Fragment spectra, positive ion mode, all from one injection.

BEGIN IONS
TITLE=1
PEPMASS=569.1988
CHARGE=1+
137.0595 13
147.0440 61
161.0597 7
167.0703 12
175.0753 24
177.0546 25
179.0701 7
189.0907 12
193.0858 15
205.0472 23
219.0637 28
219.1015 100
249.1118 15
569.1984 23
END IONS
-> Formula candidates: C23H38O14P+ 0.51; C28H34NaO11+ 0.12. The first would be C23H37O14P as [M+H]+. Under C23H38O14P+: assigned ions: 249.1118 C14H17O4+, 219.1015 C13H15O3+, 219.0637 C5H16O7P+, 205.0472 C4H14O7P+, 193.0858 C11H13O3+, 189.0907 C12H13O2+, 179.0701 C10H11O3+, 177.0546 C10H9O3+, 175.0753 C11H11O2+, 167.0703 C9H11O3+, 161.0597 C10H9O2+, 147.0440 C9H7O2+. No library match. It comes off at 2.4 min.

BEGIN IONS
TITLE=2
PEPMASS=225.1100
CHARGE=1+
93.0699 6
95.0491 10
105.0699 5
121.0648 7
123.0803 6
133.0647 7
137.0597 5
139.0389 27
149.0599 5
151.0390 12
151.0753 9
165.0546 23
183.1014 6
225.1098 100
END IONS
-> Best ion formula, uncertain: C10H18NaO4+. This spectrum alone may not be enough to confirm it. It comes off at 2.6 min.

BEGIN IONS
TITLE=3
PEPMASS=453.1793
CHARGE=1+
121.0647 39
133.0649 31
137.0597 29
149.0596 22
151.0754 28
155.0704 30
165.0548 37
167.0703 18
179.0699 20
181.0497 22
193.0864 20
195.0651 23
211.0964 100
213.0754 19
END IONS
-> Low-mass fragments fit 155.0704 C8H11O3+. Formula candidates: C20H29N4O6S+ 0.22; C19H33O10S+ 0.11. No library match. It comes off at 2.5 min.

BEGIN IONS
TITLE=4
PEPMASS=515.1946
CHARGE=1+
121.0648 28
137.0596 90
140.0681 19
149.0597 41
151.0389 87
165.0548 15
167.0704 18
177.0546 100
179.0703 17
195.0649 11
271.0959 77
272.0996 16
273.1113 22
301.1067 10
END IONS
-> Formula candidates: C19H32N4NaO11+ 0.09. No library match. It comes off at 2.6 min.

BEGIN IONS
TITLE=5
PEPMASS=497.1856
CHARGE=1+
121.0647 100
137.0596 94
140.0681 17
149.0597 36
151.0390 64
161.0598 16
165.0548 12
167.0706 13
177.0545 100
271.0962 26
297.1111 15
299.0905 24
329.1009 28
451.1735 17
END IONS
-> No formula scored well. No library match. It comes off at 2.6 min.

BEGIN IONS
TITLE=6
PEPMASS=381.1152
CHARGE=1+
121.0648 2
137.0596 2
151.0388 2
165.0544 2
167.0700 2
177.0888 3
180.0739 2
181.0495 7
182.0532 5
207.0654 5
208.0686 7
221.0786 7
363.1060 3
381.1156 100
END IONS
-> Ion C16H22NaO9+, likely [M+Na]+ of C16H22O9; structure open. Confidence 0.83. It comes off at 2.5 min.
Fragment ions: m/z 381.1156 C16H22NaO9+ (precursor); m/z 363.1060 C16H20NaO8+ loss of H2O; m/z 221.0786 C10H14NaO4+ loss of C6H8O5; m/z 207.0654 C11H11O4+ loss of C5H11NaO5; m/z 181.0495 C9H9O4+; m/z 177.0888 C9H14NaO2+; m/z 167.0700 C9H11O3+; m/z 165.0544 C9H9O3+; m/z 151.0388 C8H7O3+

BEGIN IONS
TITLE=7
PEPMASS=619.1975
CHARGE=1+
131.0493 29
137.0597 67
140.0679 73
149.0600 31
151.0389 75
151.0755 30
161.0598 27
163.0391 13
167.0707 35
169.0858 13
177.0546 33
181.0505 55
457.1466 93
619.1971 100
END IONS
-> Best ion formula, uncertain: C28H36NaO14+. This scan alone may not settle the call. Confidence 0.78. It comes off at 2.4 min.
Fragment ions: m/z 619.1971 C28H36NaO14+ (precursor); m/z 457.1466 C22H26NaO9+ loss of C6H10O5; m/z 177.0546 C10H9O3+; m/z 169.0858 C9H13O3+; m/z 167.0707 C9H11O3+; m/z 163.0391 C9H7O3+; m/z 161.0598 C10H9O2+; m/z 151.0755 C9H11O2+; m/z 151.0389 C8H7O3+; m/z 149.0600 C9H9O2+; m/z 131.0493 C9H7O+

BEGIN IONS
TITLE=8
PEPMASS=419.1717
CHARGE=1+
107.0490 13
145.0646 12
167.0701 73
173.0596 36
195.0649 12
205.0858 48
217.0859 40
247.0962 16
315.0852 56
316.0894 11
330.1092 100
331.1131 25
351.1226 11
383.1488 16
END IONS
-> [M+H]+ of C22H26O8; probably syringaresinol, COc1cc(C2OCC3C(c4cc(OC)c(O)c(OC)c4)OCC23)cc(OC)c1O or a near isomer. Confidence 0.79. It comes off at 2.7 min.
Fragment ions: m/z 383.1488 C22H23O6+ loss of 2 H2O; m/z 351.1226 C21H19O5+ loss of CH8O3; m/z 330.1092 C18H18O6+•; m/z 315.0852 C17H15O6+ loss of C5H12O2; m/z 247.0962 C14H15O4+ loss of C8H12O4; m/z 217.0859 C13H13O3+; m/z 205.0858 C12H13O3+; m/z 195.0649 C10H11O4+; m/z 173.0596 C11H9O2+; m/z 167.0701 C9H11O3+; m/z 145.0646 C10H9O+; m/z 107.0490 C7H7O+
Possible structures for C22H26O8 [M+H]+ (probability): syringaresinol, COc1cc(C2OCC3C(c4cc(OC)c(O)c(OC)c4)OCC23)cc(OC)c1O: 0.35; something else: 0.65

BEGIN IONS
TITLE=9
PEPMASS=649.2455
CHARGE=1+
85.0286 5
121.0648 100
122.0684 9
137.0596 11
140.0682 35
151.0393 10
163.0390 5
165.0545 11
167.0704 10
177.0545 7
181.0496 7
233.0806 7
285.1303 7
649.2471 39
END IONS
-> Low-mass fragments fit 85.0286 C4H5O2+. No formula scored well. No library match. It comes off at 2.6 min.

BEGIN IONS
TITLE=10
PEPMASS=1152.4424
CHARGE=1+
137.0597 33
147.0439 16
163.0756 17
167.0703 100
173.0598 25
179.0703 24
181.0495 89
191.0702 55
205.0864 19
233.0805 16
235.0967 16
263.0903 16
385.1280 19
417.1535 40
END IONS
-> No formula scored well. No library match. It comes off at 2.8 min.

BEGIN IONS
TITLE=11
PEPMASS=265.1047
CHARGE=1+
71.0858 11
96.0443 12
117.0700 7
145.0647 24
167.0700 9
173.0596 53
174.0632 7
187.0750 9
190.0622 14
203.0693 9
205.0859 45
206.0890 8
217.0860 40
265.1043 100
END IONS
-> Low-mass fragments fit 71.0858 C5H11+. No formula scored well. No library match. It comes off at 2.5 min.

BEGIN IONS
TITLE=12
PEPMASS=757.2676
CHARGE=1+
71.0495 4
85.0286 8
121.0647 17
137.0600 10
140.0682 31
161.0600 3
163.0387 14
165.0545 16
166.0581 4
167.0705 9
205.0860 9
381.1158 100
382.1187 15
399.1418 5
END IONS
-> Best ion formula, uncertain: C38H45O16+. Another ion of the same compound would help confirm this. It comes off at 2.5 min.

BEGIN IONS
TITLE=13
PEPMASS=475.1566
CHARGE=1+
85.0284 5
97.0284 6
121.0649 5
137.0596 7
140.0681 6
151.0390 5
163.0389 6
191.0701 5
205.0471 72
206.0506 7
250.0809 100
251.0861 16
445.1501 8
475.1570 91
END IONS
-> Ion C22H28NaO10+, likely [M+Na]+ of C22H28O10; structure open. Confidence 0.90. It comes off at 2.4 min.
Fragment ions: m/z 475.1570 C22H28NaO10+ (precursor); m/z 250.0809 C11H15NaO5+•; m/z 205.0471 C9H10NaO4+; m/z 191.0701 C11H11O3+; m/z 163.0389 C9H7O3+; m/z 151.0390 C8H7O3+; m/z 97.0284 C5H5O2+; m/z 85.0284 C4H5O2+

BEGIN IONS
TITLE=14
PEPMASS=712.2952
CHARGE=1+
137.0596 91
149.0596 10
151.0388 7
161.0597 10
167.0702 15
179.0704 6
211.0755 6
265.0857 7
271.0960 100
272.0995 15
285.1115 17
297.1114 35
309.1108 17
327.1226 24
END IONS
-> Ion C37H46NO13+, likely [M+NH4]+ of C37H42O13; structure open. Confidence 0.80. It comes off at 2.8 min.
Fragment ions: m/z 327.1226 C19H19O5+; m/z 309.1108 C19H17O4+; m/z 297.1114 C18H17O4+; m/z 285.1115 C17H17O4+; m/z 271.0960 C16H15O4+; m/z 265.0857 C17H13O3+; m/z 211.0755 C14H11O2+; m/z 179.0704 C10H11O3+; m/z 167.0702 C9H11O3+; m/z 161.0597 C10H9O2+; m/z 151.0388 C8H7O3+; m/z 149.0596 C9H9O2+

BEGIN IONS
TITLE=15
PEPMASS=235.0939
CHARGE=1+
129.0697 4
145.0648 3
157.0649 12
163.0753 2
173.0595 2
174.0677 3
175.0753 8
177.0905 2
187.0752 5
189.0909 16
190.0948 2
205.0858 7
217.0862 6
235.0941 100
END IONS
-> Ion formula C11H16NaO4+; adduct and structure open. Another ion of the same compound would help confirm this. It comes off at 2.6 min.

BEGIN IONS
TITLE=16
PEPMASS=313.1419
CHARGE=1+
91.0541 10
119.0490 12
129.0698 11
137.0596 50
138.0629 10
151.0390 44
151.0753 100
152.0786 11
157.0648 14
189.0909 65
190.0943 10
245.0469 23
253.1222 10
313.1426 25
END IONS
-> Best ion formula, uncertain: C19H21O4+. Confidence 0.63. It comes off at 2.5 min.
Fragment ions: m/z 313.1426 C19H21O4+ (precursor); m/z 253.1222 C17H17O2+ loss of C2H4O2; m/z 189.0909 C12H13O2+ loss of C7H8O2; m/z 157.0648 C11H9O+ loss of C8H12O3; m/z 151.0753 C9H11O2+ loss of C10H10O2; m/z 151.0390 C8H7O3+ loss of C11H14O; m/z 129.0698 C10H9+ loss of C9H12O4; m/z 119.0490 C8H7O+ loss of C11H14O3; m/z 91.0541 C7H7+

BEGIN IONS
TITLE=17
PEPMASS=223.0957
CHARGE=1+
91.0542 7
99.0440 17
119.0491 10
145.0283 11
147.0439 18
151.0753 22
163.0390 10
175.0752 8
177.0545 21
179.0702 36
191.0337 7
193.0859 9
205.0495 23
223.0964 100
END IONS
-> Ion C12H15O4+, likely [M+H]+ of C12H14O4; structure open. Confidence 0.82. It comes off at 2.7 min.
Fragment ions: m/z 223.0964 C12H15O4+ (precursor); m/z 193.0859 C11H13O3+ loss of CH2O; m/z 179.0702 C10H11O3+ loss of C2H4O; m/z 177.0545 C10H9O3+ loss of C2H6O; m/z 175.0752 C11H11O2+ loss of CH4O2; m/z 163.0390 C9H7O3+ loss of C3H8O; m/z 151.0753 C9H11O2+ loss of C3H4O2; m/z 147.0439 C9H7O2+ loss of C3H8O2; m/z 145.0283 C9H5O2+ loss of C3H10O2; m/z 119.0491 C8H7O+ loss of C4H8O3; m/z 99.0440 C5H7O2+ loss of C7H8O2; m/z 91.0542 C7H7+ loss of C5H8O4

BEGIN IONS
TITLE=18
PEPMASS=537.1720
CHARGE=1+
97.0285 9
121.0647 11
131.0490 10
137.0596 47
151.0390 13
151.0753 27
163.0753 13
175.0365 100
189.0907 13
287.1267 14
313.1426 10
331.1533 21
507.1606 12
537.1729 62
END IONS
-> Ion C27H30NaO10+, likely [M+Na]+ of C27H30O10; structure open. Confidence 0.82. It comes off at 2.6 min.
Fragment ions: m/z 537.1729 C27H30NaO10+ (precursor); m/z 507.1606 C26H28NaO9+ loss of CH2O; m/z 331.1533 C19H23O5+; m/z 313.1426 C19H21O4+; m/z 189.0907 C12H13O2+; m/z 175.0365 C8H8NaO3+; m/z 163.0753 C10H11O2+; m/z 151.0753 C9H11O2+; m/z 151.0390 C8H7O3+; m/z 131.0490 C9H7O+; m/z 97.0285 C5H5O2+
Possible structures for C27H30O10 [M+Na]+ (probability): COc1cc(C(CO)C(=O)c2ccc(OC(CO)C(O)c3ccc(O)c(OC)c3)c(OC)c2)ccc1O: 0.42; something else: 0.58

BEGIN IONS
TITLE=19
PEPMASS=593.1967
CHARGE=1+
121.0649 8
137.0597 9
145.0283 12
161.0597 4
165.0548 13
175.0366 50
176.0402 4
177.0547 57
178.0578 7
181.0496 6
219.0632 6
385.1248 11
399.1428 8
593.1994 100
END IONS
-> Best ion formula, uncertain: C30H34NaO11+. This scan alone may not settle the call. Confidence 0.58. It comes off at 2.8 min.
Fragment ions: m/z 593.1994 C30H34NaO11+ (precursor); m/z 385.1248 C19H22NaO7+; m/z 219.0632 C10H12NaO4+; m/z 181.0496 C9H9O4+; m/z 177.0547 C10H9O3+; m/z 175.0366 C8H8NaO3+; m/z 165.0548 C9H9O3+; m/z 161.0597 C10H9O2+; m/z 145.0283 C9H5O2+

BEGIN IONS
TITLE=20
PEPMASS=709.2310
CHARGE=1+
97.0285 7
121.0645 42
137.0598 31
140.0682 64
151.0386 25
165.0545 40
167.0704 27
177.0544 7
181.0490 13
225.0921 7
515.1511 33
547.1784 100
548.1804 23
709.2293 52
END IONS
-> [M+Na]+ of C31H42O17; a weak lead is Nuezhenide, CC=C1C(OC2OC(CO)C(O)C(O)C2O)OC=C(C(=O)OC)C1CC(=O)OCC1OC(OCCc2ccc(O)cc2)C(O)C(O)C1O or something close to it. Confidence 0.59. It comes off at 2.8 min.
Fragment ions: m/z 709.2293 C31H42NaO17+ (precursor); m/z 547.1784 C25H32NaO12+ loss of C6H10O5; m/z 515.1511 C24H28NaO11+ loss of C7H14O6; m/z 181.0490 C9H9O4+; m/z 177.0544 C10H9O3+; m/z 167.0704 C9H11O3+; m/z 165.0545 C9H9O3+; m/z 151.0386 C8H7O3+; m/z 97.0285 C5H5O2+
Possible structures for C31H42O17 [M+Na]+ (probability): Nuezhenide, CC=C1C(OC2OC(CO)C(O)C(O)C2O)OC=C(C(=O)OC)C1CC(=O)OCC1OC(OCCc2ccc(O)cc2)C(O)C(O)C1O: 0.08; Excelsioside O-glucopyranoside, CC=C1C(OC2OC(CO)C(O)C(O)C2O)OC=C(C(=O)OC)C1CC(=O)Oc1ccc(CCOC2OC(CO)C(O)C(O)C2O)cc1: 0.08; something else: 0.84

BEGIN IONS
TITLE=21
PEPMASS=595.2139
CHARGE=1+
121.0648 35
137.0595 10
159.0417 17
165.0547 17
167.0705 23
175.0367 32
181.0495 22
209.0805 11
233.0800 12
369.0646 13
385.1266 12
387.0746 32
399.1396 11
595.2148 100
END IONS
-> Ion C30H36NaO11+, likely [M+Na]+ of C30H36O11; structure open. This scan alone may not settle the call. Confidence 0.91. It comes off at 2.7 min.
Fragment ions: m/z 595.2148 C30H36NaO11+ (precursor); m/z 399.1396 C20H24NaO7+ loss of C10H12O4; m/z 233.0800 C13H13O4+; m/z 209.0805 C11H13O4+; m/z 181.0495 C9H9O4+; m/z 175.0367 C8H8NaO3+; m/z 167.0705 C9H11O3+; m/z 165.0547 C9H9O3+; m/z 159.0417 C8H8NaO2+
Possible structures for C30H36O11 [M+Na]+ (probability): COc1cc(C(O)C(CO)Oc2ccc(C(O)C(CO)Oc3ccc(C=CCO)cc3OC)cc2OC)ccc1O (in silico): 0.12; COc1cc(C(O)C(CO)Oc2c(OC)cc(C3Oc4c(O)cc(CCCO)cc4C3CO)cc2OC)ccc1O (in silico): 0.06; COc1cc(C(O)C(CO)Oc2ccc(C3OC(c4ccc(O)c(OC)c4)C(CO)C3CO)cc2OC)ccc1O: 0.03; COc1ccc(C(O)C(CO)Oc2c(OC)cc(C3Oc4c(O)cc(CCCO)cc4C3CO)cc2OC)cc1O: 0.03; something else: 0.76

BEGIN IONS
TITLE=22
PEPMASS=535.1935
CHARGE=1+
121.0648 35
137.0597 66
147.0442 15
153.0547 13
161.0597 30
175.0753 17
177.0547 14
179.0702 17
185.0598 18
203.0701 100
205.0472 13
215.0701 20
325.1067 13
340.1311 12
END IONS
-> Best ion formula, uncertain: C30H31O9+. Confidence 0.81. It comes off at 2.8 min.
Fragment ions: m/z 340.1311 C20H20O5+•; m/z 325.1067 C19H17O5+; m/z 215.0701 C13H11O3+; m/z 203.0701 C12H11O3+; m/z 185.0598 C12H9O2+; m/z 179.0702 C10H11O3+; m/z 177.0547 C10H9O3+; m/z 175.0753 C11H11O2+; m/z 161.0597 C10H9O2+; m/z 153.0547 C8H9O3+; m/z 147.0442 C9H7O2+
Possible structures for C30H30O9 [M+H]+ (probability): COc1cc(C2Oc3c(OC)cc(C4Oc5c(OC)cc(C=CC=O)cc5C4CO)cc3C2CO)ccc1O: 0.20; something else: 0.80

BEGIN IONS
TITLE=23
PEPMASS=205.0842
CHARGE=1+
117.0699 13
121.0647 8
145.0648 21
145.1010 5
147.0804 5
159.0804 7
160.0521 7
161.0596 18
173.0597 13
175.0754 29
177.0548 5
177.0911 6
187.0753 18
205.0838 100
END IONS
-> Low-mass fragments fit 145.1010 C11H13+, 117.0699 C9H9+. No formula scored well. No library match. It comes off at 2.5 min.

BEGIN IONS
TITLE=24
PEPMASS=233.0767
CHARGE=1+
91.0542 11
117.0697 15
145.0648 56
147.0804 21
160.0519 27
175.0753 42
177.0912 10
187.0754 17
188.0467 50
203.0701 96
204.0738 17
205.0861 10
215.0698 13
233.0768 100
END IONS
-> Low-mass fragments fit 117.0697 C9H9+, 91.0542 C7H7+. No formula scored well. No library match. It comes off at 2.8 min.

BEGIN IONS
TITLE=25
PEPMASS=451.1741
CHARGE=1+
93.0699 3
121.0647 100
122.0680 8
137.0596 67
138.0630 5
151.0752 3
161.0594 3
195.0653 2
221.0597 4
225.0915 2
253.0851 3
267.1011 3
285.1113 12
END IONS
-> Best ion formula, uncertain: C26H27O7+. Confidence 0.72. It comes off at 2.7 min.
Fragment ions: m/z 285.1113 C17H17O4+ loss of C9H10O3

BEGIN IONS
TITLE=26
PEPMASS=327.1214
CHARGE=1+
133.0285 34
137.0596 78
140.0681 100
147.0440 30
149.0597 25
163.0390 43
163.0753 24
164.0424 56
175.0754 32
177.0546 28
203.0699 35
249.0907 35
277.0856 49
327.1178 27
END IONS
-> Ion C19H19O5+, likely [M+H]+ of C19H18O5; structure open. Confidence 0.73. It comes off at 2.8 min.
Fragment ions: m/z 277.0856 C18H13O3+ loss of CH6O2; m/z 249.0907 C17H13O2+ loss of C2H6O3; m/z 203.0699 C12H11O3+ loss of C7H8O2; m/z 177.0546 C10H9O3+ loss of C9H10O2; m/z 175.0754 C11H11O2+ loss of C8H8O3; m/z 163.0753 C10H11O2+ loss of C9H8O3; m/z 163.0390 C9H7O3+ loss of C10H12O2; m/z 149.0597 C9H9O2+ loss of C10H10O3; m/z 147.0440 C9H7O2+ loss of C10H12O3; m/z 133.0285 C8H5O2+ loss of C11H14O3
Possible structures for C19H18O5 [M+H]+ (probability): COc1cc(C2Cc3cc(C=CC=O)cc(OC)c3O2)ccc1O: 0.18; 1,5-Bis(4-hydroxy-3-methoxyphenyl)-1,4-pentadien-3-one, COc1cc(C=CC(=O)C=Cc2ccc(O)c(OC)c2)ccc1O: 0.06; 1,5-bis(2-hydroxy-3-methoxyphenyl)penta-1,4-dien-3-one, COc1cccc(C=CC(=O)C=Cc2cccc(OC)c2O)c1O: 0.03; something else: 0.73

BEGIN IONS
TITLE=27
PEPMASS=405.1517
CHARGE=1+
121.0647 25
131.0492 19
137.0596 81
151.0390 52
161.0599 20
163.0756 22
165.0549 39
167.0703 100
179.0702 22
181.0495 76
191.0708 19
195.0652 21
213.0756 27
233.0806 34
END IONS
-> Best ion formula, uncertain: C19H26NaO8+. Confidence 0.57. It comes off at 2.5 min.
Fragment ions: m/z 233.0806 C13H13O4+ loss of C6H13NaO4; m/z 213.0756 C10H13O5+ loss of C9H13NaO3; m/z 195.0652 C10H11O4+; m/z 191.0708 C11H11O3+; m/z 181.0495 C9H9O4+; m/z 179.0702 C10H11O3+; m/z 167.0703 C9H11O3+; m/z 165.0549 C9H9O3+; m/z 163.0756 C10H11O2+; m/z 161.0599 C10H9O2+; m/z 151.0390 C8H7O3+; m/z 131.0492 C9H7O+

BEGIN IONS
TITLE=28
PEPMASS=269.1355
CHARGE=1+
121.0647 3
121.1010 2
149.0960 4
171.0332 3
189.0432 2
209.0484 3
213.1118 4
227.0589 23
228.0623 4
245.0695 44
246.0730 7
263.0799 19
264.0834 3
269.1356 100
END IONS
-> Ion formula C12H22NaO5+; adduct and structure open. Another ion of the same compound would help confirm this. It comes off at 2.8 min.

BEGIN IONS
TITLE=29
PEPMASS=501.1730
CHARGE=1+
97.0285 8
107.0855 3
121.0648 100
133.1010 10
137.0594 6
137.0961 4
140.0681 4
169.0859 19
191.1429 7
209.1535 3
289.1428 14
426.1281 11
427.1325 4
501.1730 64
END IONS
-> Low-mass fragments fit 133.1010 C10H13+, 97.0285 C5H5O2+. Formula candidates: C21H29N2O12+ 0.18. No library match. It comes off at 2.8 min.

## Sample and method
Organism: Mus musculus
Instrument: Q Exactive
Preparation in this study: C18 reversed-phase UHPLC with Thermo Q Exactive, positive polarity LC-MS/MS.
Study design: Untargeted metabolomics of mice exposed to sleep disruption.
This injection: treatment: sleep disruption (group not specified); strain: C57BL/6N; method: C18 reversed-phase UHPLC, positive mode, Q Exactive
Study: ONR MouseStudy
Keywords: Sleep disruption
MassIVE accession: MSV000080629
